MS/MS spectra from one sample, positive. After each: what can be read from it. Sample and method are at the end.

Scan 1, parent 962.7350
87.044:4[C4H7O2+] 97.101:7[C7H13+] 99.080:5[C6H11O+] 101.096:11[C6H13O+] 115.075:8[C6H11O2+] 115.112:65[C7H15O+] 117.091:56[C6H13O2+] 159.138:4 173.154:100[C10H21O2+] 175.133:7[C9H19O3+] 231.196:8[C13H27O3+] 233.174:3 447.346:4[C28H47O4+]
-> Tentative composition C49H104NO16+. RT = 8.0 min.
Candidates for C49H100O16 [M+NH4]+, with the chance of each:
  CCCCOCC(C)OCC(C)OCC(C)OCC(C)OCC(C)OCC(C)OCC(C)OCC(C)OCC(C)OCC(C)OCC(C)OCC(C)OCC(C)OCC(C)OCC(C)O (in silico) (13%)
  other (87%)

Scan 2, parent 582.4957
83.086:5[C6H11+] 85.101:38[C6H13+] 87.044:10[C4H7O2+] 89.060:100 91.906:5 95.086:6[C7H11+] 97.101:6[C7H13+] 99.117:5[C7H15+] 111.117:7[C8H15+] 117.091:6[C6H13O2+] 121.101:6 131.107:15[C7H15O2+] 177.112:7 267.825:5 285.281:12 315.288:6[C19H39O3+] 329.303:6 421.228:6 528.024:6 529.466:5
-> C31H68NO8+; most likely C31H64O8 as [M+NH4]+. No structure assigned. A better scan would help confirm this. RT = 8.0 min

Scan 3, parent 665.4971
81.070:1[C6H9+] 95.085:2[C7H11+] 109.101:1[C8H13+] 146.186:1 164.960:1 185.210:1 209.078:2[C9H14NaO4+] 313.275:2[C19H37O3+] 353.230:18[C18H34NaO5+] 409.256:11[C21H38NaO6+] 530.439:1 537.803:1 665.496:100[C37H70NaO8+ precursor]
-> Tentative composition C37H70NaO8+. RT = 8.0 min

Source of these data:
Organism listed for the study: Homo sapiens
MS platform: Q Exactive
Preparation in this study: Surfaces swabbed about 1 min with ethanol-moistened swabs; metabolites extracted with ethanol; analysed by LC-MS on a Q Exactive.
Material: surface swab
Extract: ethanol
Setting: house
Title: Homechem LCMS data
MassIVE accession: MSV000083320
